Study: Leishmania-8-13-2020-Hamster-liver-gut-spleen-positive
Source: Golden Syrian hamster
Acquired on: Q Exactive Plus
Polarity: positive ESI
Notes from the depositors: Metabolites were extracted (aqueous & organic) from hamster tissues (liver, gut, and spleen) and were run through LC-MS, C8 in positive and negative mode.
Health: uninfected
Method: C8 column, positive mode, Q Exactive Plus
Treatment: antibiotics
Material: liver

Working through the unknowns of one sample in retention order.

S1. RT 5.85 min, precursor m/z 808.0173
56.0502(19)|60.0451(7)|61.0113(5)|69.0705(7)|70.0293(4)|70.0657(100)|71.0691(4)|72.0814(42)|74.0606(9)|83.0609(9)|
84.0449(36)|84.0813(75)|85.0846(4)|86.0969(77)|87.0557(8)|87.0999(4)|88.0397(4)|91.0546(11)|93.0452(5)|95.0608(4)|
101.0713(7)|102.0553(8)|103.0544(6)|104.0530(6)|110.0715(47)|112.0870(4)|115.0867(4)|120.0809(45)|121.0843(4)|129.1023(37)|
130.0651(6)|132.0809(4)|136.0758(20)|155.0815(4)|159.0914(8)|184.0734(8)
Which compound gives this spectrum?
Fragments with one fitting formula: 159.0914 C10H11N2+, 130.0651 C9H8N+, 120.0809 C8H10N+, 103.0544 C8H7+, 102.0553 C4H8NO2+, 101.0713 C4H9N2O+, 93.0452 C5H5N2+, 91.0546 C7H7+, 87.0557 C3H7N2O+, 86.0969 C5H12N+, 84.0813 C5H10N+, 84.0449 C4H6NO+, 83.0609 C4H7N2+, 74.0606 C3H8NO+, 72.0814 C4H10N+, 70.0657 C4H8N+, 69.0705 C5H9+, 60.0451 C2H6NO+, 56.0502 C3H6N+. Often a marker: 120.0809 (phenylalanine immonium), 84.0813 (lysine or pipecolate immonium), 84.0449 (glutamate or glutamine fragment); isomers are possible.

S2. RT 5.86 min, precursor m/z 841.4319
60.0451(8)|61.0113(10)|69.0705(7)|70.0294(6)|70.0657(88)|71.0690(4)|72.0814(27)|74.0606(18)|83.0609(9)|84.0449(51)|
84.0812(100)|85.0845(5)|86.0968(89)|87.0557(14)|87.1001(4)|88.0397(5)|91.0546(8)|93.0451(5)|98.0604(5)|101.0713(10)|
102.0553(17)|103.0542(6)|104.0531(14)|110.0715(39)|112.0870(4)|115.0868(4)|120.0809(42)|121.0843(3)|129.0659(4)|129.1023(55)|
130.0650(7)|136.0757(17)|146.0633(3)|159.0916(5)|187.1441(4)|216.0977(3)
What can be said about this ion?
Fragments with one fitting formula: 159.0916 C10H11N2+, 130.0650 C9H8N+, 120.0809 C8H10N+, 103.0542 C8H7+, 102.0553 C4H8NO2+, 101.0713 C4H9N2O+, 91.0546 C7H7+, 88.0397 C3H6NO2+, 87.0557 C3H7N2O+, 86.0968 C5H12N+, 84.0812 C5H10N+, 84.0449 C4H6NO+, 83.0609 C4H7N2+, 74.0606 C3H8NO+, 72.0814 C4H10N+, 70.0657 C4H8N+, 70.0294 C3H4NO+, 69.0705 C5H9+, 60.0451 C2H6NO+. Often a marker: 120.0809 (phenylalanine immonium), 86.0968 (leucine or isoleucine immonium), 84.0812 (lysine or pipecolate immonium); isomers are possible.

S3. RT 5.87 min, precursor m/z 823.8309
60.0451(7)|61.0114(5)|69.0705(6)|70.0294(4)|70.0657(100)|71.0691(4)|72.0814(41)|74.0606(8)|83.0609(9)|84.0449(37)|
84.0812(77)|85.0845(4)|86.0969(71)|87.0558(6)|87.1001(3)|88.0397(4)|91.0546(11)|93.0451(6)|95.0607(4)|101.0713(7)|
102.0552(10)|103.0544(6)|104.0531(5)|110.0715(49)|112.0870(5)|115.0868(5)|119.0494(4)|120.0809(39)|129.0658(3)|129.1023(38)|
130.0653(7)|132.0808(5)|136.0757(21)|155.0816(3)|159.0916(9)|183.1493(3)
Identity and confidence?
Fragments with one fitting formula: 159.0916 C10H11N2+, 130.0653 C9H8N+, 120.0809 C8H10N+, 115.0868 C5H11N2O+, 103.0544 C8H7+, 102.0552 C4H8NO2+, 101.0713 C4H9N2O+, 93.0451 C5H5N2+, 91.0546 C7H7+, 87.0558 C3H7N2O+, 86.0969 C5H12N+, 84.0812 C5H10N+, 84.0449 C4H6NO+, 83.0609 C4H7N2+, 74.0606 C3H8NO+, 72.0814 C4H10N+, 70.0657 C4H8N+, 69.0705 C5H9+, 60.0451 C2H6NO+. Often a marker: 120.0809 (phenylalanine immonium), 86.0969 (leucine or isoleucine immonium), 84.0812 (lysine or pipecolate immonium); isomers are possible.

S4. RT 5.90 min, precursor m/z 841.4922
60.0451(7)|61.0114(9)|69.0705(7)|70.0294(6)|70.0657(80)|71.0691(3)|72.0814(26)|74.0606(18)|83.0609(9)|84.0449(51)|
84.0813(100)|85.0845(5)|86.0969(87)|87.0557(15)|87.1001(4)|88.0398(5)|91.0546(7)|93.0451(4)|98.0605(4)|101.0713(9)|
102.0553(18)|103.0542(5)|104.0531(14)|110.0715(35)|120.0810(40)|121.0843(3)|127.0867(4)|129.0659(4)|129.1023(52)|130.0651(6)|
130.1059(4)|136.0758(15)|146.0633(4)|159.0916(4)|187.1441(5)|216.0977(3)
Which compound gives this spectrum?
Fragments with one fitting formula: 130.0651 C9H8N+, 120.0810 C8H10N+, 102.0553 C4H8NO2+, 101.0713 C4H9N2O+, 91.0546 C7H7+, 88.0398 C3H6NO2+, 87.0557 C3H7N2O+, 86.0969 C5H12N+, 84.0813 C5H10N+, 84.0449 C4H6NO+, 83.0609 C4H7N2+, 74.0606 C3H8NO+, 72.0814 C4H10N+, 70.0657 C4H8N+, 70.0294 C3H4NO+, 69.0705 C5H9+, 60.0451 C2H6NO+. Often a marker: 120.0810 (phenylalanine immonium), 86.0969 (leucine or isoleucine immonium), 84.0813 (lysine or pipecolate immonium); isomers are possible.

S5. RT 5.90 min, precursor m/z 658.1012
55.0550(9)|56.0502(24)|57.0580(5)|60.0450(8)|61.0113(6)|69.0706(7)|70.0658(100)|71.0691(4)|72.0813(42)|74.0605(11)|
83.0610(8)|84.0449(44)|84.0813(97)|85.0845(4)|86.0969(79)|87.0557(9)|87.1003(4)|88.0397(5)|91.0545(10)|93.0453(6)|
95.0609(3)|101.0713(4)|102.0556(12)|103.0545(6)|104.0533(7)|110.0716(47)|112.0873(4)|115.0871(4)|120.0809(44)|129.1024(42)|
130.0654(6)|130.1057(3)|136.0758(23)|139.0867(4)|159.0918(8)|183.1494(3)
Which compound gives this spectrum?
Fragments with one fitting formula: 159.0918 C10H11N2+, 130.0654 C9H8N+, 120.0809 C8H10N+, 103.0545 C8H7+, 102.0556 C4H8NO2+, 93.0453 C5H5N2+, 91.0545 C7H7+, 88.0397 C3H6NO2+, 87.0557 C3H7N2O+, 86.0969 C5H12N+, 84.0813 C5H10N+, 84.0449 C4H6NO+, 83.0610 C4H7N2+, 74.0605 C3H8NO+, 72.0813 C4H10N+, 70.0658 C4H8N+, 69.0706 C5H9+, 60.0450 C2H6NO+, 56.0502 C3H6N+, 55.0550 C4H7+. Often a marker: 120.0809 (phenylalanine immonium), 86.0969 (leucine or isoleucine immonium), 84.0813 (lysine or pipecolate immonium); isomers are possible.

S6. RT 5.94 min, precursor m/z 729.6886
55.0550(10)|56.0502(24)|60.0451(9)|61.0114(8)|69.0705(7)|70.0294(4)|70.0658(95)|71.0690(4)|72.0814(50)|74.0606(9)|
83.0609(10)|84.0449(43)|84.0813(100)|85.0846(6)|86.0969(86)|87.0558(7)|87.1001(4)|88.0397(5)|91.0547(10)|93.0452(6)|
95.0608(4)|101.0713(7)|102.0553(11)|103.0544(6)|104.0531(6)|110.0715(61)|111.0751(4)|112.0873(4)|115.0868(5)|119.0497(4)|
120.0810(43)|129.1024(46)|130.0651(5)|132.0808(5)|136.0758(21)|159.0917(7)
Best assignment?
Fragments with one fitting formula: 159.0917 C10H11N2+, 120.0810 C8H10N+, 115.0868 C5H11N2O+, 103.0544 C8H7+, 102.0553 C4H8NO2+, 101.0713 C4H9N2O+, 93.0452 C5H5N2+, 91.0547 C7H7+, 88.0397 C3H6NO2+, 87.0558 C3H7N2O+, 86.0969 C5H12N+, 84.0813 C5H10N+, 84.0449 C4H6NO+, 83.0609 C4H7N2+, 74.0606 C3H8NO+, 72.0814 C4H10N+, 70.0658 C4H8N+, 69.0705 C5H9+, 60.0451 C2H6NO+, 56.0502 C3H6N+, 55.0550 C4H7+. Often a marker: 120.0810 (phenylalanine immonium), 86.0969 (leucine or isoleucine immonium), 84.0813 (lysine or pipecolate immonium); isomers are possible.

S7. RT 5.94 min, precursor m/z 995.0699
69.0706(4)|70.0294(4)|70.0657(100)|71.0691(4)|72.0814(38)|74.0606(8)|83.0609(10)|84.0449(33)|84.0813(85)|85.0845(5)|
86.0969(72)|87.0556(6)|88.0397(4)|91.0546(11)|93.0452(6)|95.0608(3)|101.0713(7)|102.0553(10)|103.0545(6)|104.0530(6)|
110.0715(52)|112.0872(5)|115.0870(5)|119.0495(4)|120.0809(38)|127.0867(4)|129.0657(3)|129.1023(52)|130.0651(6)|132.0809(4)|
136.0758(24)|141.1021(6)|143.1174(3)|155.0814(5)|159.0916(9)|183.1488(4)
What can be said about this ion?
Fragments with one fitting formula: 159.0916 C10H11N2+, 130.0651 C9H8N+, 120.0809 C8H10N+, 115.0870 C5H11N2O+, 103.0545 C8H7+, 102.0553 C4H8NO2+, 101.0713 C4H9N2O+, 93.0452 C5H5N2+, 91.0546 C7H7+, 87.0556 C3H7N2O+, 86.0969 C5H12N+, 84.0813 C5H10N+, 84.0449 C4H6NO+, 83.0609 C4H7N2+, 74.0606 C3H8NO+, 72.0814 C4H10N+, 70.0657 C4H8N+. Often a marker: 120.0809 (phenylalanine immonium), 86.0969 (leucine or isoleucine immonium), 84.0813 (lysine or pipecolate immonium); isomers are possible.

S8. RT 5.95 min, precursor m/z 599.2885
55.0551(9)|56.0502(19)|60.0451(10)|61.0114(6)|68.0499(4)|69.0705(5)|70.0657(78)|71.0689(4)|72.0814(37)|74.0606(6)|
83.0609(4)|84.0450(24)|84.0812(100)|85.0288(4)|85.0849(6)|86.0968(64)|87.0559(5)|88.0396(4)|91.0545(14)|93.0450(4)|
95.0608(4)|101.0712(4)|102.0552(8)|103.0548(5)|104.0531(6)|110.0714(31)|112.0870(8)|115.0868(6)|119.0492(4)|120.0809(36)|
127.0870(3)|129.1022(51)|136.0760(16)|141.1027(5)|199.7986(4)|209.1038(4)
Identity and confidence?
Fragments with one fitting formula: 120.0809 C8H10N+, 115.0868 C5H11N2O+, 112.0870 C5H10N3+, 110.0714 C5H8N3+, 102.0552 C4H8NO2+, 91.0545 C7H7+, 86.0968 C5H12N+, 84.0812 C5H10N+, 84.0450 C4H6NO+, 74.0606 C3H8NO+, 72.0814 C4H10N+, 70.0657 C4H8N+, 60.0451 C2H6NO+, 56.0502 C3H6N+, 55.0551 C4H7+. Often a marker: 120.0809 (phenylalanine immonium), 110.0714 (histidine immonium), 86.0968 (leucine or isoleucine immonium); isomers are possible.

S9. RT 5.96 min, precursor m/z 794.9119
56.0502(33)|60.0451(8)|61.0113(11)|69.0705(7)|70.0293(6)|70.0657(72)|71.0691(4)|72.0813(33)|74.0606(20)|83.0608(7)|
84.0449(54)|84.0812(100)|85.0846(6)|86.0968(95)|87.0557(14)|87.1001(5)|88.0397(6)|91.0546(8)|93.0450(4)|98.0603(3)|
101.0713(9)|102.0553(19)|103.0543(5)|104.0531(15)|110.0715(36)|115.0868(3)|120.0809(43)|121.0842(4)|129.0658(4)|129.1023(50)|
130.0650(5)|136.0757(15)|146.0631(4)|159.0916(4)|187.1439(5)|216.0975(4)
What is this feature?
Fragments with one fitting formula: 120.0809 C8H10N+, 103.0543 C8H7+, 102.0553 C4H8NO2+, 101.0713 C4H9N2O+, 91.0546 C7H7+, 88.0397 C3H6NO2+, 87.0557 C3H7N2O+, 86.0968 C5H12N+, 84.0812 C5H10N+, 84.0449 C4H6NO+, 83.0608 C4H7N2+, 74.0606 C3H8NO+, 72.0813 C4H10N+, 70.0657 C4H8N+, 70.0293 C3H4NO+, 69.0705 C5H9+, 60.0451 C2H6NO+, 56.0502 C3H6N+. Often a marker: 120.0809 (phenylalanine immonium), 86.0968 (leucine or isoleucine immonium), 84.0812 (lysine or pipecolate immonium); isomers are possible.

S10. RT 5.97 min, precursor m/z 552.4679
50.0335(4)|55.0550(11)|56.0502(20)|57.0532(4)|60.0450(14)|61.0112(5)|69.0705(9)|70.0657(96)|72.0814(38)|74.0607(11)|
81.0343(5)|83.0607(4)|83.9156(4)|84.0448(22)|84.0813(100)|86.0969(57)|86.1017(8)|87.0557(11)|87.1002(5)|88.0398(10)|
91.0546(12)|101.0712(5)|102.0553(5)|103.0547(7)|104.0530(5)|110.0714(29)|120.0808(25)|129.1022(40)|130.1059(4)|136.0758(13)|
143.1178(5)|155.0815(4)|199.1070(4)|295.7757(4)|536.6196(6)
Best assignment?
Fragments with one fitting formula: 120.0808 C8H10N+, 110.0714 C5H8N3+, 103.0547 C8H7+, 91.0546 C7H7+, 88.0398 C3H6NO2+, 87.0557 C3H7N2O+, 86.0969 C5H12N+, 84.0813 C5H10N+, 84.0448 C4H6NO+, 74.0607 C3H8NO+, 72.0814 C4H10N+, 70.0657 C4H8N+, 69.0705 C5H9+, 60.0450 C2H6NO+, 56.0502 C3H6N+, 55.0550 C4H7+. Often a marker: 120.0808 (phenylalanine immonium), 110.0714 (histidine immonium), 86.0969 (leucine or isoleucine immonium); isomers are possible.

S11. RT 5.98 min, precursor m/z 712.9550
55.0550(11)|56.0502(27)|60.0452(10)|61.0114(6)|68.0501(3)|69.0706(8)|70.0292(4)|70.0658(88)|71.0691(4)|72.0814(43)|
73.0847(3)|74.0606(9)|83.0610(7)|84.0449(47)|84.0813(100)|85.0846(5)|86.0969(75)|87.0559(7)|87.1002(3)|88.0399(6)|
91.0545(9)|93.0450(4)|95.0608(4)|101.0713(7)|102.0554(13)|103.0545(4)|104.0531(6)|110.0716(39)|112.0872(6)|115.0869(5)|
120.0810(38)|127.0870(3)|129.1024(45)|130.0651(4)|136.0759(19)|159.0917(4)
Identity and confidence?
Fragments with one fitting formula: 120.0810 C8H10N+, 115.0869 C5H11N2O+, 102.0554 C4H8NO2+, 101.0713 C4H9N2O+, 91.0545 C7H7+, 88.0399 C3H6NO2+, 87.0559 C3H7N2O+, 86.0969 C5H12N+, 84.0813 C5H10N+, 84.0449 C4H6NO+, 83.0610 C4H7N2+, 74.0606 C3H8NO+, 72.0814 C4H10N+, 70.0658 C4H8N+, 69.0706 C5H9+, 60.0452 C2H6NO+, 56.0502 C3H6N+, 55.0550 C4H7+. Often a marker: 120.0810 (phenylalanine immonium), 86.0969 (leucine or isoleucine immonium), 84.0813 (lysine or pipecolate immonium); isomers are possible.

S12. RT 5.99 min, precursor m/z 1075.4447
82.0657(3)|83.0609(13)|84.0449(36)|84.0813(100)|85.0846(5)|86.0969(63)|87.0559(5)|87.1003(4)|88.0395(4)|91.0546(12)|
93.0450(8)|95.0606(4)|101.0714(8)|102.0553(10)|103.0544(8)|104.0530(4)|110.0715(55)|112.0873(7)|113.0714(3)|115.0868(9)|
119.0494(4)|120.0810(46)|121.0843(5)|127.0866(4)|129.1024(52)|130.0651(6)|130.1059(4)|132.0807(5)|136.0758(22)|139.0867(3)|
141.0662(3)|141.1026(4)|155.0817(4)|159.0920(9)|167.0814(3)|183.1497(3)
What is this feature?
Fragments with one fitting formula: 159.0920 C10H11N2+, 130.0651 C9H8N+, 120.0810 C8H10N+, 115.0868 C5H11N2O+, 103.0544 C8H7+, 102.0553 C4H8NO2+, 101.0714 C4H9N2O+, 93.0450 C5H5N2+, 91.0546 C7H7+, 87.0559 C3H7N2O+, 86.0969 C5H12N+, 84.0813 C5H10N+, 84.0449 C4H6NO+, 83.0609 C4H7N2+. Often a marker: 120.0810 (phenylalanine immonium), 86.0969 (leucine or isoleucine immonium), 84.0813 (lysine or pipecolate immonium); isomers are possible.

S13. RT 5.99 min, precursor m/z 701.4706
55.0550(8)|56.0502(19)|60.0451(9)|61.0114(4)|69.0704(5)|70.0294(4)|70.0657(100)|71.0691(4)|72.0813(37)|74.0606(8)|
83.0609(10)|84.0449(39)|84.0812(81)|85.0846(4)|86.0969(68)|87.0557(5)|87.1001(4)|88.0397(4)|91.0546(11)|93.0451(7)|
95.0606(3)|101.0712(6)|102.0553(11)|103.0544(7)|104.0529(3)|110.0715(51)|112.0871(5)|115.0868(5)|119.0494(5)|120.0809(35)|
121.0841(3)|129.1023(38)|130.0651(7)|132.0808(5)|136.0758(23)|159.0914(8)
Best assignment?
Fragments with one fitting formula: 159.0914 C10H11N2+, 130.0651 C9H8N+, 120.0809 C8H10N+, 112.0871 C5H10N3+, 103.0544 C8H7+, 102.0553 C4H8NO2+, 101.0712 C4H9N2O+, 93.0451 C5H5N2+, 91.0546 C7H7+, 87.0557 C3H7N2O+, 86.0969 C5H12N+, 84.0812 C5H10N+, 84.0449 C4H6NO+, 83.0609 C4H7N2+, 74.0606 C3H8NO+, 72.0813 C4H10N+, 70.0657 C4H8N+, 60.0451 C2H6NO+, 56.0502 C3H6N+, 55.0550 C4H7+. Often a marker: 120.0809 (phenylalanine immonium), 86.0969 (leucine or isoleucine immonium), 84.0812 (lysine or pipecolate immonium); isomers are possible.

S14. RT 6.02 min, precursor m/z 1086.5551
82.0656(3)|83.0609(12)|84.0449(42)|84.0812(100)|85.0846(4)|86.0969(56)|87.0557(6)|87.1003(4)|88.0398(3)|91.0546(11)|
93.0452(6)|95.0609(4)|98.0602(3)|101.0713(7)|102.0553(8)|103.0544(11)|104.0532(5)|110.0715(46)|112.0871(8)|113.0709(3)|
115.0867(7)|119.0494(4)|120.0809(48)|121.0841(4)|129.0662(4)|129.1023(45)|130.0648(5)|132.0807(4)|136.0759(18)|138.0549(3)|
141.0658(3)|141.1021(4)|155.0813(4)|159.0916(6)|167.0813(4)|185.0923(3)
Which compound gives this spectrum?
Fragments with one fitting formula: 159.0916 C10H11N2+, 120.0809 C8H10N+, 115.0867 C5H11N2O+, 103.0544 C8H7+, 102.0553 C4H8NO2+, 101.0713 C4H9N2O+, 93.0452 C5H5N2+, 91.0546 C7H7+, 87.0557 C3H7N2O+, 86.0969 C5H12N+, 84.0812 C5H10N+, 84.0449 C4H6NO+, 83.0609 C4H7N2+. Often a marker: 120.0809 (phenylalanine immonium), 86.0969 (leucine or isoleucine immonium), 84.0812 (lysine or pipecolate immonium); isomers are possible.

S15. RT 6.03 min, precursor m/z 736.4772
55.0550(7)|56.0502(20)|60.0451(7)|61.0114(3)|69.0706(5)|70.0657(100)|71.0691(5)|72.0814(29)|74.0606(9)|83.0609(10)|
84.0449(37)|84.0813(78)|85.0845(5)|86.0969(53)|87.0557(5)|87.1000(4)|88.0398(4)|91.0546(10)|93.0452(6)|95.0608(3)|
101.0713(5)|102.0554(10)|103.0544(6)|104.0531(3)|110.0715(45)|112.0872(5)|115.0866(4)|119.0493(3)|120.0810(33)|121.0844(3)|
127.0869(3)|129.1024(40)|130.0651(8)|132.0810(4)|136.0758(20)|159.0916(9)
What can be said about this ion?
Fragments with one fitting formula: 159.0916 C10H11N2+, 130.0651 C9H8N+, 120.0810 C8H10N+, 103.0544 C8H7+, 102.0554 C4H8NO2+, 101.0713 C4H9N2O+, 93.0452 C5H5N2+, 91.0546 C7H7+, 87.0557 C3H7N2O+, 86.0969 C5H12N+, 84.0813 C5H10N+, 84.0449 C4H6NO+, 83.0609 C4H7N2+, 74.0606 C3H8NO+, 72.0814 C4H10N+, 70.0657 C4H8N+, 69.0706 C5H9+, 60.0451 C2H6NO+, 56.0502 C3H6N+, 55.0550 C4H7+. Often a marker: 120.0810 (phenylalanine immonium), 86.0969 (leucine or isoleucine immonium), 84.0813 (lysine or pipecolate immonium); isomers are possible.
